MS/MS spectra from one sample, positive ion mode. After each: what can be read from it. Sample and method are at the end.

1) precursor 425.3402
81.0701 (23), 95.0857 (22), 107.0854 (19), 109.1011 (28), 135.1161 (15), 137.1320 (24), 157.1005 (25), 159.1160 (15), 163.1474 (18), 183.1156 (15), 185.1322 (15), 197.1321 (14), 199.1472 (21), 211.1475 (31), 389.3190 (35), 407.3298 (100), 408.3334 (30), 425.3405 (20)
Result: Losses from the precursor: H2O to 407.3298, 2 H2O to 389.3190. Fragments: 407.3298 C29H43O+, 389.3190 C29H41+, 211.1475 C16H19+, 157.1005 C12H13+, 137.1320 C10H17+, 109.1011 C8H13+. Tentative composition C29H45O2+. Retention 550 s.

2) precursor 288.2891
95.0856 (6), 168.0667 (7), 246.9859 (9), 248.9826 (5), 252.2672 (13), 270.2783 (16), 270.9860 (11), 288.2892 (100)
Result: Losses from the precursor: H2O to 270.2783, 2 H2O to 252.2672. Main product ions: 270.2783 C17H36NO+, 252.2672 C17H34N+. C17H38NO2+; most likely C17H37NO2 as [M+H]+. No structure assigned. Retention 556 s.

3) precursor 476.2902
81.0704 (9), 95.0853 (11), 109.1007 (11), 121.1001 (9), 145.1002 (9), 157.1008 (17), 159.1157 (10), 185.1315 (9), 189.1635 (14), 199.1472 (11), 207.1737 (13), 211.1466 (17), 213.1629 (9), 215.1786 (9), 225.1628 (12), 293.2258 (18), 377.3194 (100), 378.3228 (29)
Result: Low-mass fragments fit 95.0853 C7H11+, 81.0704 C6H9+. No formula scored well. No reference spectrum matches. Retention 673 s.

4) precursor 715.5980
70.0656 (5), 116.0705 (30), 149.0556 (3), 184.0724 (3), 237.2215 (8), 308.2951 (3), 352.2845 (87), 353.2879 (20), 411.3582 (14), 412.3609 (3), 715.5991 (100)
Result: C42H80N2NaO5+; most likely C42H80N2O5 as [M+Na]+. No structure assigned. This ion alone may not settle the call. Retention 1033 s.

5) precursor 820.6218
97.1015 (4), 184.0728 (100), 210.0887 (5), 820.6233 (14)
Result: Peaks explained: 210.0887 C7H17NO4P+, 184.0728 C5H15NO4P+, 97.1015 C7H13+. C48H87NO7P+; most likely C48H86NO7P as [M+H]+. No structure assigned. Class: Glycerophospholipids. Retention 1034 s.

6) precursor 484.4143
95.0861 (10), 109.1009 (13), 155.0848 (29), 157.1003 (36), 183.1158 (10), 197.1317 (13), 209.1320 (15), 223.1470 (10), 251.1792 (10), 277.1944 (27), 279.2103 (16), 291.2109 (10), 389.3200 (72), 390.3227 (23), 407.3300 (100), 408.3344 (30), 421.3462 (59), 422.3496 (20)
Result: Candidate ion formulas, none certain: C32H54NO2+ (71% of fragment height). If right, neutral C32H53NO2, [M+H]+. If C32H54NO2+: fragments: 407.3300 C29H43O+, 389.3200 C29H41+. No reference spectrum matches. Retention 1057 s.

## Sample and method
Species: Lamellodysidea (sponge)
Method: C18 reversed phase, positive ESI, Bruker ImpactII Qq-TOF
Material: frozen sponge tissue
Extract: dichloromethane-methanol (1:1)
Setting: Solomon Islands
Dataset: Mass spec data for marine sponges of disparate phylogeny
